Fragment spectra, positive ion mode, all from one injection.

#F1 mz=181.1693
109.0758, 100% "C6H9N2+ loss of C5H12"; 151.1232, 71% "C9H15N2+ loss of C2H6"; 68.0491, 57% "C4H6N+"; 108.0683, 30%; 67.0412, 15%; 41.0375, 15% "C3H5+"; 82.0529, 14%; 138.1141, 13%; 95.0605, 6% "C5H7N2+ loss of C6H14"; 110.0837, 5%; 82.0637, 5%; 123.0910, 5% "C7H11N2+ loss of C4H10"; 122.9490, 4%; 121.9522, 3%; 62.9804, 3%; 84.9596, 3%; 77.9572, 2%; 77.0383, 2%; 121.0744, 2%; 60.9580, 2%; 56.9644, 2%
Call: Likely formula C11H20N2 ([M+H]+, ion C11H21N2+). Retention 4.6 min.

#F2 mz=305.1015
193.0492, 100% "C10H9O4+"; 161.0593, 95% "C10H9O2+"; 226.0630, 92%; 122.0362, 89% "C7H6O2+•"; 183.0446, 89% "C12H7O2+"; 197.0586, 71% "C13H9O2+"; 155.0495, 67% "C11H7O+"; 115.0545, 64% "C9H7+"; 153.0710, 46%; 152.0620, 45% "C12H8+•"; 168.0574, 44% "C12H8O+•"; 227.0712, 43%; 198.0683, 42%; 140.0621, 36% "C11H8+•"; 183.0815, 34%; 120.0207, 34% "C7H4O2+•"; 165.0552, 34% "C9H9O3+"; 215.0701, 31% "C13H11O3+ loss of C3H6O3"; 196.0514, 30% "C13H8O2+•"; 211.0757, 30% "C14H11O2+ loss of C2H6O4"; 128.0607, 28%; 213.0893, 25%; 184.0505, 25%; 228.0794, 25%; 169.0646, 24% "C12H9O+"; 165.0683, 23%; 141.0691, 23% "C11H9+"; 185.0603, 23%; 189.0549, 23% "C11H9O3+"; 182.0707, 22%; 154.0780, 21% "C12H10+•"; 216.0770, 21% "C13H12O3+•"; 241.0872, 20%; 150.0300, 19% "C8H6O3+•"; 210.0674, 19% "C14H10O2+•"; 92.0251, 18% "C6H4O+•"
Call: Tentative composition C16H17O6+. Retention 6.4 min.

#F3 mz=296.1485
166.1215, 100% "C10H16NO+"; 148.1119, 73% "C10H14N+"; 296.1480, 73% "C15H22NO5+ precursor"; 278.1390, 47% "C15H20NO4+ loss of H2O"; 131.0853, 41% "C10H11+"; 250.1426, 15% "C14H20NO3+ loss of CH2O2"; 232.1310, 12%; 44.0492, 10% "C2H6N+"; 174.0759, 9% "C7H12NO4+"; 118.0870, 8%; 91.0543, 6% "C7H7+"; 254.8684, 6%; 278.3055, 3%; 166.1925, 3%
Call: Likely formula C15H21NO5 ([M+H]+, ion C15H22NO5+). Retention 4.6 min.

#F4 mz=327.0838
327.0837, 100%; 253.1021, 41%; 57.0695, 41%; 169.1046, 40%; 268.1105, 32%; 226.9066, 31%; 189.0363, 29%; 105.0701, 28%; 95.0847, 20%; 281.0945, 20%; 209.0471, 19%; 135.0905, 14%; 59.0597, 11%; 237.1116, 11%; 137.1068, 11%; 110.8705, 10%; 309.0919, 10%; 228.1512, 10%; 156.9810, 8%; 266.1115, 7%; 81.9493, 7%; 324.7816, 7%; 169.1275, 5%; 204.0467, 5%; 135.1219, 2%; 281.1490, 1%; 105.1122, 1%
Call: Composition C16H16NaO6+; not identified further. Another ion of the same compound would help confirm this. Some main peaks are unassigned, so the spectrum may be mixed. Retention 6.4 min.

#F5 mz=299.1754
107.0487, 100% "C7H7O+"; 299.1758, 76% "C18H23N2O2+ precursor"; 44.0489, 28% "C2H6N+"; 133.0637, 19% "C9H9O+"; 193.1339, 14% "C11H17N2O+"; 150.0911, 12% "C9H12NO+"; 148.0743, 9%; 162.0901, 9% "C10H12NO+"; 135.0788, 6%; 131.0491, 3%; 169.0019, 3%; 136.0742, 3%; 174.0932, 3%; 70.0674, 3%; 282.1479, 3%; 107.1011, 2%; 219.0338, 2%
Call: Tentative composition C18H23N2O2+. Retention 2.1 min.

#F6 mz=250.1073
250.1071, 100% "C13H16NO4+ precursor"; 204.1015, 63% "C12H14NO2+ loss of CH2O2"; 165.0546, 22% "C9H9O3+ loss of C4H7NO"; 123.0421, 20%; 86.0599, 18% "C4H8NO+"; 208.9134, 8%; 44.0490, 8% "C2H6N+"; 60.0817, 8%; 212.9375, 7%; 208.0726, 4%; 95.0473, 4%; 168.9530, 3%; 170.9441, 1%
Call: [M+H]+ of C13H15NO4; best candidate, uncertain: 3-(4-hydroxyphenyl)-2-(2-oxopyrrolidin-1-yl)propanoic acid, O=C(O)C(Cc1ccc(O)cc1)N1CCCC1=O. Retention 2.3 min.
Candidates for C13H15NO4 [M+H]+, with the chance of each: 3-(4-hydroxyphenyl)-2-(2-oxopyrrolidin-1-yl)propanoic acid, O=C(O)C(Cc1ccc(O)cc1)N1CCCC1=O: 0.56 | something else: 0.44

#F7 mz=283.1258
283.1266, 100% "C11H20N2NaO5+ precursor"; 182.0786, 71% "C7H13NNaO3+"; 56.0492, 34% "C3H6N+"; 222.0997, 19%; 200.9249, 17%; 214.9399, 17%; 120.0281, 15% "C3H6NO4+"; 197.0876, 12%; 108.0418, 9% "C4H7NNaO+"; 241.0961, 6%; 222.1418, 4%; 158.1550, 2%
Call: Tentative composition C11H20N2NaO5+. Retention 2.7 min.

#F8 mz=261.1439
70.0652, 100% "C4H8N+"; 67.0545, 62% "C5H7+"; 86.0602, 49% "C4H8NO+"; 41.0381, 26% "C3H5+"; 43.0173, 23% "C2H3O+"; 71.0493, 14% "C4H7O+"; 69.0701, 11% "C5H9+"; 86.0960, 11% "C5H12N+"; 95.0495, 10% "C6H7O+"; 68.0488, 8% "C4H6N+"; 57.0701, 8% "C4H9+"; 44.0491, 8% "C2H6N+"; 65.0391, 7% "C5H5+"; 69.0575, 5%; 43.0538, 4% "C3H7+"; 55.0541, 4% "C4H7+"; 144.1015, 4% "C7H14NO2+"; 45.0330, 3%; 113.0594, 3%; 71.0725, 3%; 55.9341, 3%; 69.0333, 3%; 83.0480, 3%; 57.0337, 3%; 56.0485, 3%; 71.0074, 3%; 67.0182, 3%; 53.0385, 2%; 70.0965, 2%
Call: [M+H]+ of C11H20N2O5; best candidate, uncertain: CC(=CC(=O)N(O)CCCC(N)C(=O)O)CCO. Class: Carboxylic acids and derivatives. Retention 2.0 min.
Candidates for C11H20N2O5 [M+H]+, with the chance of each: CC(=CC(=O)N(O)CCCC(N)C(=O)O)CCO: 0.67 | something else: 0.33

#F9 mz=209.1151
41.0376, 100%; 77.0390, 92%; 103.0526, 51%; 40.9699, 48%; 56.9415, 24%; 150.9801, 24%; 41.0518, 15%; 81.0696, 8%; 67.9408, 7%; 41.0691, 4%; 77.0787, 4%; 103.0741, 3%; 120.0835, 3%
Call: Small ions: 81.0696 C6H9+. Formula: undetermined. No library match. Retention 4.1 min.

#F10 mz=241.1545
137.0715, 100% "C7H9N2O+"; 95.0726, 98%; 241.1548, 96% "C12H21N2O3+ precursor"; 165.1027, 92% "C9H13N2O+ loss of C3H8O2"; 169.0970, 87% "C8H13N2O2+ loss of C4H8O"; 152.0941, 87% "C8H12N2O+•"; 84.0812, 83% "C5H10N+"; 110.0461, 68%; 205.1316, 64%; 41.0374, 60%; 193.1315, 53%; 177.1389, 42% "C11H17N2+ loss of CH2O2 + H2O"; 81.0574, 38%; 140.9605, 35%; 105.0685, 27%; 70.0649, 27% "C4H8N+"; 153.1009, 25% "C8H13N2O+ loss of C4H8O2"; 163.0851, 25%; 209.1281, 24% "C11H17N2O2+ loss of CH4O"; 151.0852, 23%; 125.0720, 22%; 191.1179, 21% "C11H15N2O+ loss of CH6O2"; 223.1424, 21%; 81.0454, 21% "C4H5N2+"; 150.0777, 20% "C8H10N2O+•"; 124.0734, 17%; 122.0584, 16%; 107.0860, 15% "C8H11+"; 97.0354, 13%; 206.1398, 12%; 192.0702, 12%; 113.0238, 11% "C5H5O3+"; 173.0826, 11% "C11H11NO+•"; 83.0477, 10%; 148.0716, 10%; 153.9398, 9%
Call: Tentative composition C12H21N2O3+. Retention 5.5 min.
Candidates for C12H20N2O3 [M+H]+, with the chance of each: Neohydroxyaspergillic Acid, CC(C)Cc1ncc(C(O)C(C)C)n(O)c1=O: 0.18 | something else: 0.82

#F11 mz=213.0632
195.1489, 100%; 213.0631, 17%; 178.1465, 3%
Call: Composition C10H10N2NaO2+; not identified further. Another ion of the same compound would help confirm this. Some main peaks are unassigned, so the spectrum may be mixed. Retention 3.9 min.

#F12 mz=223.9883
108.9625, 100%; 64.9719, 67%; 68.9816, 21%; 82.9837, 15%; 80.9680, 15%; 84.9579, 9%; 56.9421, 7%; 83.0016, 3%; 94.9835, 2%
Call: Reads as inorganic or metal-containing ion. Retention 1.3 min.

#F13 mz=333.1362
333.1374, 100% "C18H22ClN2O2+ precursor"; 107.0488, 54% "C7H7O+"; 44.0493, 41% "C2H6N+"; 141.0096, 37% "C7H6ClO+"; 225.0781, 20% "C11H14ClN2O+"; 184.0527, 9% "C9H11ClNO+"; 150.0889, 8%; 179.1180, 7% "C10H15N2O+"; 86.0869, 6%; 162.0918, 6% "C10H12NO+"; 282.1880, 5%; 227.0948, 4% "C11H16ClN2O+"; 72.0667, 4%; 210.0706, 4%; 239.0941, 3% "C12H16ClN2O+ loss of C6H6O"; 331.1385, 3%; 144.0791, 3%; 196.0512, 3% "C10H11ClNO+"; 213.0790, 3% "C10H14ClN2O+"; 176.1073, 2% "C11H14NO+"; 167.0253, 2%; 316.1153, 2%; 134.0760, 1%
Call: Likely formula C18H21ClN2O2 ([M+H]+, ion C18H22ClN2O2+). A better scan would help confirm this. Retention 2.8 min.

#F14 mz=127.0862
110.0599, 100% "C6H8NO+ loss of NH3"; 55.9337, 74%; 82.0655, 42% "C5H8N+ loss of CH3NO"; 110.9773, 22%; 57.0691, 15% "C4H9+ loss of C2H2N2O"; 84.0806, 15% "C5H10N+ loss of HNCO"; 57.0337, 12% "C3H5O+ loss of C3H6N2"; 96.9601, 8%; 67.0529, 8%; 108.9969, 8%; 59.0492, 5% "C3H7O+ loss of C3H4N2"; 85.0723, 5%; 85.9733, 4%; 127.0882, 4%; 110.9976, 4%; 83.0131, 3%; 82.1110, 3%
Call: Likely formula C6H10N2O ([M+H]+, ion C6H11N2O+). A better scan would help confirm this. Retention 4.5 min.

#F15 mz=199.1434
199.1447, 100% "C10H19N2O2+ precursor"; 88.0759, 69% "C4H10NO+"; 84.0802, 11% "C5H10N+"; 83.0487, 11% "C5H7O+"; 102.0903, 6% "C5H12NO+ loss of C5H7NO"; 104.0143, 5%; 153.0242, 5%; 135.9945, 4%; 105.0688, 4% "C8H9+ loss of C2H10N2O2"; 170.9969, 3%; 181.9850, 3%; 89.0784, 3%; 42.0335, 3% "C2H4N+"; 70.0652, 3% "C4H8N+"; 43.0166, 3%; 118.9475, 2%; 111.1171, 2%; 150.9642, 2%
Call: Likely formula C10H18N2O2 ([M+H]+, ion C10H19N2O2+). Retention 3.6 min.

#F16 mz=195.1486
84.0802, 100% "C5H10N+"; 195.1487, 100% "C11H19N2O+ precursor"; 67.0544, 30% "C5H7+"; 103.0535, 25% "C8H7+ loss of C3H12N2O"; 137.0714, 25% "C7H9N2O+ loss of C4H10"; 82.0651, 22% "C5H8N+"; 42.0339, 18% "C2H4N+"; 84.9578, 16%; 57.0697, 16% "C4H9+"; 59.0494, 14% "C3H7O+"; 86.0966, 13% "C5H12N+"; 103.0659, 12%; 153.1033, 10%; 124.0055, 10%; 124.0782, 8%; 108.0792, 8%; 149.1077, 6% "C9H13N2+ loss of C2H6O"; 165.0992, 6%; 95.0502, 6%; 151.0815, 5%; 177.1023, 4%; 66.0876, 4%; 152.0948, 2%
Call: Tentative composition C11H19N2O+. Retention 4.7 min.

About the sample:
Species: Aspergillus section Flavi
Instrument: Agilent Quadrupole Time-of-Flight LC/MS
Study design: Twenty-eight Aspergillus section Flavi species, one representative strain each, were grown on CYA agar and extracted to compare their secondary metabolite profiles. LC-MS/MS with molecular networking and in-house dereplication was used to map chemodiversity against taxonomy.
This injection: time: 7 days; material: agar culture plugs; medium: Czapek yeast agar (CYA); extract: isopropanol:ethyl acetate (1:3) with 1% formic acid
Data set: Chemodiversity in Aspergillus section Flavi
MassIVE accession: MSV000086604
